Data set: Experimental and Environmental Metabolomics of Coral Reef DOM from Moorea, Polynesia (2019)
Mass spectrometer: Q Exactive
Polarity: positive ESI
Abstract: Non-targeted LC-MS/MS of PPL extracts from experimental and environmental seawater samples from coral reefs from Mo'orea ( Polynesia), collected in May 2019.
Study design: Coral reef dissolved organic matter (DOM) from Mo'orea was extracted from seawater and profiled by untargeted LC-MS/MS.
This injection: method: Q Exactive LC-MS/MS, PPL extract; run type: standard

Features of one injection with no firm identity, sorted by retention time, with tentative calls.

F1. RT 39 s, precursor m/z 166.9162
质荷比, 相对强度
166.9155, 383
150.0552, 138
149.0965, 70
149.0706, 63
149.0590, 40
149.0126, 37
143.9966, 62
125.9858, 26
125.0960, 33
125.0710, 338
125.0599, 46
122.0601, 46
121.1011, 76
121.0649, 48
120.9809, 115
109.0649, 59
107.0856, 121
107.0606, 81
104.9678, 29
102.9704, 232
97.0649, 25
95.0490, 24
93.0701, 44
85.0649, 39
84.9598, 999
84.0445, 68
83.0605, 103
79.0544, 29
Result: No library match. No formula scored well.

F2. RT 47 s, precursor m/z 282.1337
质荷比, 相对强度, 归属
282.1340, 999, C14H20NO5+ precursor
264.1608, 62, 
264.1220, 30, 
246.1312, 72, 
240.1226, 51, C12H18NO4+ (C2H2O lost)
236.1281, 270, C13H18NO3+ (CH2O2 lost)
229.0707, 42, 
224.0918, 117, C11H14NO4+ (C3H6O lost)
222.1130, 35, C12H16NO3+ (C2H4O2 lost)
218.1188, 36, 
194.1176, 100, C11H16NO2+ (C3H4O3 lost)
191.1067, 64, C12H15O2+ (C2H5NO3 lost)
187.0598, 30, C8H11O5+ (C6H9N lost)
182.1175, 33, C10H16NO2+
178.0861, 137, C10H12NO2+
169.0497, 34, C8H9O4+
151.0755, 84, C9H11O2+
149.0964, 90, C10H13O+
139.0392, 46, C7H7O3+
136.0619, 29, 
133.0494, 68, C5H9O4+
127.0393, 51, C6H7O3+
126.0549, 34, C6H8NO2+
115.0391, 70, C5H7O3+
105.0699, 30, C8H9+
97.0285, 87, C5H5O2+
93.0699, 35, C7H9+
85.0287, 46, C4H5O2+
Result: Ion C14H20NO5+, likely [M+H]+ of C14H19NO5; structure open. A better scan would help confirm this. Confidence 0.90.

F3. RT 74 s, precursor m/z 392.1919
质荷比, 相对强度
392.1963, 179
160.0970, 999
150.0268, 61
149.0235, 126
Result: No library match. Candidate ion formulas, none certain: C17H30NO9+, score 0.85. If right, neutral C17H26O9, [M+NH4]+. Assuming C17H30NO9+: peaks explained: 160.0970 C7H14NO3+, 149.0235 C8H5O3+.

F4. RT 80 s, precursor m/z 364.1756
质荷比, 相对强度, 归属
364.1766, 999, C19H26NO6+ precursor
347.1203, 14, 
346.1361, 18, 
346.0990, 13, 
329.0833, 20, 
320.1905, 13, 
301.1448, 17, 
269.1138, 14, 
265.0721, 14, 
201.1114, 17, C10H17O4+
192.1023, 17, C11H14NO2+
190.1071, 14, C8H16NO4+
186.0763, 21, C8H12NO4+
170.1187, 12, 
168.0656, 14, C8H10NO3+
164.0699, 12, C9H10NO2+
152.0569, 34, 
138.0550, 19, C7H8NO2+
134.0964, 23, C9H12N+
129.0547, 12, C6H9O3+
124.0756, 16, C7H10NO+
123.0444, 12, C7H7O2+
111.0441, 22, C6H7O2+
101.0596, 13, C5H9O2+
99.0441, 19, C5H7O2+
97.0648, 17, C6H9O+
85.0285, 13, C4H5O2+
83.0492, 17, C5H7O+
Result: Tentative composition C19H26NO6+. Confidence 0.54.

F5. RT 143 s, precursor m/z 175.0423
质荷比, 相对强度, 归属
175.0423, 524, C7H11O3S+ precursor
147.0810, 28, 
147.0472, 47, C6H11O2S+ (CO lost)
143.0707, 66, C7H11O3+ (S lost)
143.0162, 274, C6H7O2S+ (CH4O lost)
129.0547, 158, C6H9O3+ (CH2S lost)
125.0233, 27, 
115.0753, 74, C6H11O2+ (COS lost)
115.0391, 28, 
115.0212, 44, C5H7OS+ (C2H4O2 lost)
113.0597, 128, C6H9O2+ (CH2OS lost)
113.0056, 49, C5H5OS+ (C2H6O2 lost)
111.0441, 999, C6H7O2+ (CH4OS lost)
107.0162, 33, 
101.0598, 179, C5H9O2+ (C2H2OS lost)
99.0441, 105, C5H7O2+ (C2H4OS lost)
97.0649, 484, C6H9O+ (CH2O2S lost)
97.0285, 157, C5H5O2+ (C2H6OS lost)
93.0336, 24, 
87.0440, 37, 
87.0264, 150, C4H7S+ (C3H4O3 lost)
85.0650, 33, 
85.0286, 49, C4H5O2+ (C3H6OS lost)
85.0108, 104, C4H5S+ (C3H6O3 lost)
84.0571, 118, 
83.0493, 497, C5H7O+ (C2H4O2S lost)
81.0337, 105, C5H5O+ (C2H6O2S lost)
75.0444, 75, C3H7O2+ (C4H4OS lost)
Result: Tentative composition C7H11O3S+. Confidence 0.81.

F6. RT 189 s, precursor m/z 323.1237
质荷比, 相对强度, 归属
323.1237, 999, C15H19N2O6+ precursor
306.1394, 121, 
306.0974, 66, C15H16NO6+ (NH3 lost)
305.1497, 568, 
305.1132, 448, C15H17N2O5+ (H2O lost)
291.1342, 146, 
291.0978, 162, C14H15N2O5+ (CH4O lost)
287.1387, 77, 
287.1021, 81, C15H15N2O4+ (2 H2O lost)
279.1340, 69, C14H19N2O4+ (CO2 lost)
278.1390, 53, 
277.1542, 65, 
277.1184, 128, C14H17N2O4+ (CH2O2 lost)
273.1233, 102, 
273.0871, 250, C14H13N2O4+ (CH6O2 lost)
263.1048, 57, 
261.1234, 84, C14H17N2O3+ (CH2O3 lost)
259.1066, 46, 
255.0766, 54, C14H11N2O3+ (CH8O3 lost)
247.1088, 76, C13H15N2O3+ (C2H4O3 lost)
245.1303, 65, 
229.0978, 117, C13H13N2O2+ (C2H6O4 lost)
201.1040, 52, 
163.0948, 65, 
162.0913, 54, C10H12NO+
111.0440, 66, C6H7O2+
109.0649, 59, C7H9O+
95.0492, 123, C6H7O+
Result: The ion is C15H19N2O6+. Confidence 0.95.

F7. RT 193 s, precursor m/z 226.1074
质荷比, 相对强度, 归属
226.1071, 999, C11H16NO4+ precursor
209.0808, 136, C11H13O4+ (NH3 lost)
208.1331, 50, 
208.0969, 957, C11H14NO3+ (H2O lost)
208.0615, 70, 
194.1306, 50, 
194.0809, 89, C10H12NO3+ (CH4O lost)
194.0448, 677, 
182.0798, 76, 
180.1020, 136, C10H14NO2+ (CH2O2 lost)
180.0842, 93, 
166.1227, 59, 
166.0859, 159, C9H12NO2+ (C2H4O2 lost)
165.0740, 41, 
165.0544, 49, C9H9O3+ (C2H7NO lost)
163.0753, 43, C10H11O2+ (CH5NO2 lost)
162.0909, 36, 
152.1434, 38, 
152.1068, 50, C9H14NO+ (C2H2O3 lost)
152.0704, 54, C8H10NO2+ (C3H6O2 lost)
148.0750, 35, 
138.0912, 56, C8H12NO+ (C3H4O3 lost)
137.0598, 797, C8H9O2+ (C3H7NO2 lost)
135.0804, 36, 
124.0759, 73, C7H10NO+
109.0648, 52, C7H9O+
93.0698, 38, 
81.0700, 57, C6H9+
Result: Ion C11H16NO4+, likely [M+H]+ of C11H15NO4; structure open. Confidence 0.87.

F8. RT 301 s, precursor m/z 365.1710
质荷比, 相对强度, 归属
365.1690, 228, C18H25N2O6+ precursor
348.1449, 187, C18H22NO6+ (NH3 lost)
347.1551, 92, 
333.1446, 226, C17H21N2O5+ (CH4O lost)
316.1174, 73, C17H18NO5+ (CH7NO lost)
315.1287, 46, 
305.1476, 67, 
301.1152, 62, 
288.1232, 128, C16H18NO4+ (C2H7NO2 lost)
287.1298, 52, 
273.1215, 85, 
269.1179, 47, C17H17O3+ (CH8N2O3 lost)
259.1339, 45, C16H19O3+
256.0971, 62, C15H14NO3+
241.1223, 64, C16H17O2+
227.1065, 51, C15H15O2+
213.0914, 48, C14H13O2+
199.1118, 58, C14H15O+
184.0970, 416, C9H14NO3+
182.0813, 999, C9H12NO3+
157.1012, 48, C12H13+
152.0708, 310, C8H10NO2+
151.0628, 50, 
150.0551, 368, C8H8NO2+
124.0759, 84, C7H10NO+
122.0601, 105, C7H8NO+
110.0603, 44, C6H8NO+
108.0445, 658, C6H6NO+
Result: Tentative composition C18H25N2O6+. This spectrum alone may not be enough to confirm it. Confidence 0.53.

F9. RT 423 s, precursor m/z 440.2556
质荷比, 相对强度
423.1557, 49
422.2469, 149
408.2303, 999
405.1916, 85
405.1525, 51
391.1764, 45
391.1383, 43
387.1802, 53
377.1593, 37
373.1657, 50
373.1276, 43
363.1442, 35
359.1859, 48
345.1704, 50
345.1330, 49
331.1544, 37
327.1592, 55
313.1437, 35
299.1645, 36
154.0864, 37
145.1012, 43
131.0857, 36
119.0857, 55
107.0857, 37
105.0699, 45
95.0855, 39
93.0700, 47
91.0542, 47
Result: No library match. Candidate ion formulas, none certain: C23H39NO5P+, score 0.82. If right, neutral C23H38NO5P, [M+H]+. Assuming C23H39NO5P+: fragment formulas: 422.2469 C23H37NO4P+, 408.2303 C22H35NO4P+, 145.1012 C11H13+, 119.0857 C9H11+, 105.0699 C8H9+, 93.0700 C7H9+, 91.0542 C7H7+. Precursor loses CH4O to 408.2303.

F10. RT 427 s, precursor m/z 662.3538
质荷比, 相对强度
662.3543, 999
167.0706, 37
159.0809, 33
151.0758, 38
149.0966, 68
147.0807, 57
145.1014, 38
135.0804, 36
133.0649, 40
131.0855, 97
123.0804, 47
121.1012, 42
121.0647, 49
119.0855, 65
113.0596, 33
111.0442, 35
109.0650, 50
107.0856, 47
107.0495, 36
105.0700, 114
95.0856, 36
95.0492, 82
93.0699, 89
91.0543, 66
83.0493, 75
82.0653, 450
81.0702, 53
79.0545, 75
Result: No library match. Candidate ion formulas, none certain: C35H52NO11+, score 0.75. Assuming C35H52NO11+: main product ions: 167.0706 C9H11O3+, 159.0809 C11H11O+, 151.0758 C9H11O2+, 149.0966 C10H13O+, 147.0807 C10H11O+, 145.1014 C11H13+, 135.0804 C9H11O+, 133.0649 C9H9O+, 131.0855 C10H11+, 123.0804 C8H11O+, 121.1012 C9H13+, 121.0647 C8H9O+, 119.0855 C9H11+, 113.0596 C6H9O2+, 111.0442 C6H7O2+, 109.0650 C7H9O+, 107.0856 C8H11+, 107.0495 C7H7O+, 105.0700 C8H9+, 95.0856 C7H11+, 95.0492 C6H7O+, 93.0699 C7H9+, 91.0543 C7H7+, 83.0493 C5H7O+, 81.0702 C6H9+, 79.0545 C6H7+.

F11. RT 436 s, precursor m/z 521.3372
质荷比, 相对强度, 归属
521.3374, 458, C32H45N2O4+ precursor
477.3481, 999, C31H45N2O2+ (CO2 lost)
229.1827, 57, 
214.1593, 240, C15H20N+
175.0751, 29, 
173.0962, 31, 
171.1164, 26, 
169.0857, 26, 
167.0713, 26, 
163.0757, 26, 
161.0960, 39, 
159.0802, 33, 
157.1008, 34, 
147.0806, 27, 
145.1008, 34, 
135.0805, 39, 
133.1012, 40, C10H13+
123.0804, 34, 
121.1011, 27, 
121.0652, 32, 
119.0856, 47, C9H11+
109.0649, 50, C7H9O+
107.0858, 47, C8H11+
105.0701, 35, 
95.0856, 40, 
95.0494, 47, C6H7O+
93.0700, 45, C7H9+
83.0493, 33, 
Result: Tentative composition C32H45N2O4+. Confidence 0.57.

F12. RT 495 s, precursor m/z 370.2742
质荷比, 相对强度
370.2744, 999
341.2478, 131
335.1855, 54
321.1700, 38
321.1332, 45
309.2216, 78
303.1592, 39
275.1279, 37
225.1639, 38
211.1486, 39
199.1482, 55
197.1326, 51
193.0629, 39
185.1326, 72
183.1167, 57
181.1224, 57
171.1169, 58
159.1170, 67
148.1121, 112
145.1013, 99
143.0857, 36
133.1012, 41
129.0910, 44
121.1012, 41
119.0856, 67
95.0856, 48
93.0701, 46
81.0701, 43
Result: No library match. Candidate ion formulas, none certain: C24H36NO2+, score 0.82. Assuming C24H36NO2+: fragment formulas: 341.2478 C23H33O2+, 309.2216 C22H29O+, 225.1639 C17H21+, 211.1486 C16H19+, 199.1482 C15H19+, 197.1326 C15H17+, 185.1326 C14H17+, 183.1167 C14H15+, 181.1224 C11H17O2+, 171.1169 C13H15+, 159.1170 C12H15+, 148.1121 C10H14N+, 145.1013 C11H13+, 143.0857 C11H11+, 133.1012 C10H13+, 129.0910 C7H13O2+, 121.1012 C9H13+, 119.0856 C9H11+, 95.0856 C7H11+, 93.0701 C7H9+, 81.0701 C6H9+.

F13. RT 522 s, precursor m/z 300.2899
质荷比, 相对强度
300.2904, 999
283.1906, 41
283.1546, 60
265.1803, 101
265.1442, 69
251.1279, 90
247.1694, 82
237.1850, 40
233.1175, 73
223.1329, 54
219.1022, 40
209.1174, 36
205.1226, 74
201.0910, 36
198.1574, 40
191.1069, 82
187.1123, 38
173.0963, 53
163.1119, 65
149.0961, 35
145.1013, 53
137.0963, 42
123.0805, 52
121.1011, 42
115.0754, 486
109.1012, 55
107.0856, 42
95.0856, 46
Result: Tentative composition C18H38NO2+.

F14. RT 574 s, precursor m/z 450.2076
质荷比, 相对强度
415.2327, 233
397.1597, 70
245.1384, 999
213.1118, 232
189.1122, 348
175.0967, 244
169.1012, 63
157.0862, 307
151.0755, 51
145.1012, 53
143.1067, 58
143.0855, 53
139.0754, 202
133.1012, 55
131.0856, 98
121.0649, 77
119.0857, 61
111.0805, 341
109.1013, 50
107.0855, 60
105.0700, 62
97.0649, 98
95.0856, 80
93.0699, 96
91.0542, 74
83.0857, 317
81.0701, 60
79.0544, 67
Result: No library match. Candidate ion formulas, none certain: C18H32N3O10+, score 0.15. Fragments with one fitting formula: 169.1012 C13H13+, 157.0862 C8H13O3+, 151.0755 C9H11O2+, 145.1012 C11H13+, 143.1067 C8H15O2+, 143.0855 C11H11+, 139.0754 C8H11O2+, 133.1012 C10H13+, 131.0856 C10H11+, 121.0649 C8H9O+, 119.0857 C9H11+, 111.0805 C7H11O+, 109.1013 C8H13+, 107.0855 C8H11+, 105.0700 C8H9+, 97.0649 C6H9O+, 95.0856 C7H11+, 93.0699 C7H9+, 91.0542 C7H7+, 83.0857 C6H11+, 81.0701 C6H9+, 79.0544 C6H7+.

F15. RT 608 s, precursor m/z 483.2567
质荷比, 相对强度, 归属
483.2564, 531, C23H40NaO9+ precursor
465.3214, 415, 
447.3088, 236, 
429.3000, 220, 
199.1482, 195, C15H19+
189.1637, 200, C14H21+
175.1481, 248, C13H19+
173.1325, 247, C13H17+
159.1169, 269, C12H15+
157.0861, 234, C8H13O3+
147.1168, 275, C11H15+
145.1012, 272, C11H13+
143.0703, 496, C7H11O3+
135.1168, 466, C10H15+
133.1012, 319, C10H13+
131.0856, 195, C10H11+
125.0597, 999, C7H9O2+
121.1012, 297, C9H13+
119.0855, 223, C9H11+
109.1012, 291, C8H13+
107.0855, 318, C8H11+
105.0699, 185, C8H9+
97.0648, 236, C6H9O+
95.0855, 403, C7H11+
93.0699, 313, C7H9+
83.0493, 481, C5H7O+
81.0700, 322, C6H9+
79.0544, 215, C6H7+
Result: Ion C23H40NaO9+, likely [M+Na]+ of C23H40O9; structure open. A better scan would help confirm this. Confidence 0.89.

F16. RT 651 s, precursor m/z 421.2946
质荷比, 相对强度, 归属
421.2912, 21, C25H41O5+ precursor
362.2258, 21, 
274.1003, 30, 
273.0972, 27, 
260.1576, 143, 
259.1541, 78, C13H23O5+
218.0378, 74, 
217.0345, 107, 
214.0792, 48, 
213.0758, 53, C10H13O5+
186.0843, 318, 
185.0809, 420, C9H13O4+
158.0167, 207, 
157.0133, 509, C6H5O5+
140.0060, 90, 
139.0026, 207, 
130.0217, 330, 
129.0182, 999, C5H5O4+
111.0076, 43, C5H3O3+
109.1012, 29, 
Result: The ion is C25H41O5+. Likely class: Prenol lipids. A better scan would help confirm this. Confidence 0.97.
